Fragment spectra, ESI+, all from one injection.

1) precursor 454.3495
89.060 2
133.086 11
135.118 3
151.095 3
177.163 11 C13H21+
239.148 5
259.241 100 C19H31+
260.244 22
331.262 7
435.367 13
436.369 5
437.325 27 C26H45O5+ loss of NH3
438.327 7
452.398 2
454.351 4 C26H48NO5+ precursor
ID: Likely formula C26H44O5 ([M+NH4]+, ion C26H48NO5+). Likely class: Prenol lipids. Elutes at 8.1 min.
Chance of each structure for C26H44O5 [M+NH4]+: CC(C)C1=CC2CCC3C(C)(C(=O)OCCOCCOCCO)CCCC3(C)C2CC1 (in silico) (10%); none of these (90%)

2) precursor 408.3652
89.061 19
107.070 3
113.130 3
133.084 21
148.074 2
151.095 2
177.111 10
195.122 38 C8H19O5+
196.125 5
197.226 3
250.173 2
285.279 5
391.341 100 C22H47O5+ loss of NH3
392.343 28
393.347 4
ID: Tentatively 2-[2-[2-(2-tetradecoxyethoxy)ethoxy]ethoxy]ethanol, CCCCCCCCCCCCCCOCCOCCOCCOCCO or a related isomer (C22H46O5, [M+NH4]+). Likely class: Organooxygen compounds. Elutes at 8.1 min.
Chance of each structure for C22H46O5 [M+NH4]+: 2-[2-[2-(2-tetradecoxyethoxy)ethoxy]ethoxy]ethanol, CCCCCCCCCCCCCCOCCOCCOCCOCCO (62%); none of these (38%)

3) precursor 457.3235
108.093 16
109.106 18
140.898 9
149.129 9 C6H17N2O2+
153.055 15 C8H9O3+
161.117 9 C8H17O3+
165.091 12 C10H13O2+
181.127 13
227.122 21 C7H19N2O6+
227.157 13
259.237 21 C14H31N2O2+
260.244 100
261.253 27 C14H33N2O2+
262.255 10
283.185 12 C11H27N2O6+
295.125 11
418.205 9
423.360 26
424.366 10
437.340 15
441.368 30
455.355 17
ID: Best ion formula, uncertain: C24H45N2O6+. Another ion of the same compound would help confirm this. Elutes at 8.2 min.

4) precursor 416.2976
153.054 100 C8H9O3+
154.058 10
155.060 3
171.064 66 C8H11O4+
172.068 7
227.126 47 C12H19O4+
228.128 6
283.188 79 C16H27O4+
284.195 12
325.200 3
339.252 39 C20H35O4+ loss of C2H7NO2
340.252 14
383.330 2
399.273 9 C22H39O6+ loss of NH3
400.276 3
ID: Likely formula C22H38O6 ([M+NH4]+, ion C22H42NO6+). Elutes at 8.3 min.

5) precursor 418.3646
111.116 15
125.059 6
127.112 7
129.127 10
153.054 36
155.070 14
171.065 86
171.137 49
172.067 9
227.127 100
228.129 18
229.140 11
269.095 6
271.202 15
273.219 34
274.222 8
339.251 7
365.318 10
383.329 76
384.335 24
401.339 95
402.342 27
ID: Likely formula C27H44O2 ([M+NH4]+, ion C27H48NO2+). Some main peaks are unassigned, so the spectrum may be mixed. Elutes at 8.4 min.

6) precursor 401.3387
111.118 24 C8H15+
121.099 17 C9H13+
127.113 18 C8H15O+
129.128 12 C8H17O+
134.059 18
147.116 19 C11H15+
149.134 13 C11H17+
159.114 10
163.147 16 C12H19+
175.151 20
177.163 16 C13H21+
191.179 20 C14H23+
203.178 12 C15H23+
207.173 20 C14H23O+
269.087 15
270.091 15
271.207 19 C19H27O+
273.222 55 C19H29O+
365.318 15 C27H41+ loss of 2 H2O
383.329 100 C27H43O+ loss of H2O
384.332 21
401.341 60 C27H45O2+ precursor
ID: Likely formula C27H44O2 ([M+H]+, ion C27H45O2+). Likely class: Steroids and steroid derivatives. Elutes at 8.4 min.
Chance of each structure for C27H44O2 [M+H]+: CC(CCC1OC1(C)C)C1CCC2C3CCC4CC(=O)CCC4(C)C3CCC12C (9%); CC(C)C(=O)CCC(C)C1CCC2C3CCC4=C(O)CCCC4(C)C3CCC12C (5%); CC(C)C(=O)CCC(C)C1CCC2C3CCC4CC(O)=CCC4(C)C3CCC12C (in silico) (4%); none of these (82%)

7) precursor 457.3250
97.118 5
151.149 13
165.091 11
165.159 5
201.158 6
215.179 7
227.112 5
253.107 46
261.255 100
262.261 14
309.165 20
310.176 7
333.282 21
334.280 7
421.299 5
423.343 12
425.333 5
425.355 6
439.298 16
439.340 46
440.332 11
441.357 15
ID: Best ion formula, uncertain: C24H45N2O6+. Another ion of the same compound would help confirm this. Some main peaks are unassigned, so the spectrum may be mixed. Elutes at 8.6 min.

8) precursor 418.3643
109.104 8
127.113 8
153.052 7
159.117 7 C12H15+
161.131 6 C12H17+
163.148 6 C12H19+
171.064 10
175.147 14 C13H19+
177.164 6 C13H21+
183.066 19
215.090 19
227.129 9
255.123 11
257.141 13
271.151 20
271.204 15
327.218 8
365.318 38 C27H41+ loss of 2 H2O + NH3
383.331 100 C27H43O+ loss of H2O + NH3
383.376 7
384.335 21
401.337 15 C27H45O2+ loss of NH3
ID: Likely formula C27H44O2 ([M+NH4]+, ion C27H48NO2+). Likely class: Steroids and steroid derivatives. A better scan would help confirm this. Elutes at 8.7 min.
Chance of each structure for C27H44O2 [M+NH4]+: CC(CCC1OC1(C)C)C1CCC2C3CCC4CC(=O)CCC4(C)C3CCC12C (6%); 24-oxocholesterol (LMST01010133), CC(C)C(=O)CCC(C)C1CCC2C3CC=C4CC(O)CCC4(C)C3CCC12C (6%); CC(C)CCC1OC2CC3C4CCC5CC(=O)CCC5(C)C4CCC3(C)C2C1C (3%); none of these (85%)

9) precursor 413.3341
136.112 8 C9H14N+
150.091 5 C9H12NO+
153.055 4
155.106 7 C9H15O2+
164.108 10 C10H14NO+
171.065 8 C8H11O4+
182.116 12 C10H16NO2+
190.084 15 C11H12NO2+
200.127 9 C10H18NO3+
208.095 14 C11H14NO3+
210.111 100 C11H16NO3+
211.115 10
226.109 8
227.126 6 C12H19O4+
228.122 89 C11H18NO4+
229.124 9
264.160 5
266.173 83
267.179 18
282.167 12
284.185 30 C15H26NO4+
396.305 14 C23H42NO4+ loss of NH3
ID: Likely formula C23H41NO4 ([M+NH4]+, ion C23H45N2O4+). Elutes at 8.8 min.

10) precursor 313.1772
109.102 4 C8H13+
123.080 9 C8H11O+
133.102 5 C10H13+
149.059 5 C9H9O2+
171.079 5 C12H11O+
173.092 3
191.103 6
197.132 4 C15H17+
199.113 5 C14H15O+
207.112 5
211.109 4 C15H15O+
217.123 6 C14H17O2+ loss of C6H8O
225.127 7 C16H17O+ loss of C4H8O2
235.105 4
239.180 4 C18H23+ loss of C2H2O3
253.121 5 C17H17O2+ loss of C3H8O
267.172 10 C19H23O+ loss of CH2O2
277.155 4 C20H21O+ loss of 2 H2O
285.181 5 C19H25O2+ loss of CO
295.167 18 C20H23O2+ loss of H2O
296.179 4
313.178 100 C20H25O3+ precursor
ID: Best ion formula, uncertain: C20H25O3+. Elutes at 8.9 min.

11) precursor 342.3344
76.078 24
77.080 2
83.087 3 C6H11+
85.105 1
95.086 4 C7H11+
123.082 1
123.112 2
139.075 1
163.072 1
164.919 2
205.081 1
223.073 2
240.234 4 C15H30NO+
244.930 1
301.051 1
301.221 3
301.751 1
324.324 38 C21H42NO+ loss of H2O
325.263 1
325.325 13
326.320 2
342.336 100 C21H44NO2+ precursor
ID: Likely formula C21H43NO2 ([M+H]+, ion C21H44NO2+). Elutes at 9.0 min.
Chance of each structure for C21H43NO2 [M+H]+: N-(2-hydroxypropyl)octadecanamide, CCCCCCCCCCCCCCCCCC(=O)NCC(C)O (20%); none of these (80%)

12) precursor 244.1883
95.084 17 C7H11+
97.066 13 C6H9O+
107.089 12
111.083 22
112.081 15
121.099 32
131.087 17 C10H11+
139.112 12 C9H15O+
147.119 12
149.134 16 C11H17+ loss of C2H9NO3
163.145 43
173.131 32 C13H17+ loss of H9NO3
180.173 18 C12H22N+ loss of CH2O2 + H2O
181.158 20 C12H21O+ loss of CH5NO2
191.143 15 C13H19O+ loss of 2 H2O + NH3
192.145 17
199.195 15
208.166 14
209.151 45 C13H21O2+ loss of H2O + NH3
226.177 100 C13H24NO2+ loss of H2O
227.183 12
244.188 22 C13H26NO3+ precursor
ID: Best ion formula, uncertain: C13H26NO3+. Elutes at 9.0 min.
Chance of each structure for C13H25NO3 [M+H]+: N-Undecanoylglycine, CCCCCCCCCCC(=O)NCC(=O)O (31%); none of these (69%)

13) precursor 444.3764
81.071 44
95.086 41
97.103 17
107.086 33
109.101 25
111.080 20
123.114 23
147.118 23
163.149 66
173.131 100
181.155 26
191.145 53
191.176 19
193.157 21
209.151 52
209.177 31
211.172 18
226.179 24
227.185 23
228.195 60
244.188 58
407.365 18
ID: By mass alone: 163.149 C12H19+, 97.103 C7H13+, 95.086 C7H11+, 81.071 C6H9+. Elutes at 9.0 min.

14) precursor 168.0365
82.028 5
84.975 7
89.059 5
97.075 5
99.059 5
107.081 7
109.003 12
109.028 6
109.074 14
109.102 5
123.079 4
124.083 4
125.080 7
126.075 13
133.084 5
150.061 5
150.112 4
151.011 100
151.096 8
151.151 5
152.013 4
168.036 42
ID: Tentative formulas, best first: C4H7N3NaO3+, score 0.08. Mass differences fit NH3 to 151.011. Elutes at 9.3 min.

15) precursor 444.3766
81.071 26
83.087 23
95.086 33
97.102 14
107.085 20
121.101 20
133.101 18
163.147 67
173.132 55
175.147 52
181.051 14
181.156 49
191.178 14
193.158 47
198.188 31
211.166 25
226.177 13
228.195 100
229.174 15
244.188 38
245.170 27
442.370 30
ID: Tentative formulas, best first: C24H50N3O4+, score 0.08. By mass alone: 97.102 C7H13+, 95.086 C7H11+, 81.071 C6H9+. Elutes at 9.4 min.

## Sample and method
Sample origin: Euphorbia milii
Mass spectrometer: Maxis II q-TOF
Preparation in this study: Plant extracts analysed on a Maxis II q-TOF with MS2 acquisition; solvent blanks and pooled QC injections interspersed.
Material: stem
Study: Various plant parts
Tags: Euphorbia, LC-MS
Repository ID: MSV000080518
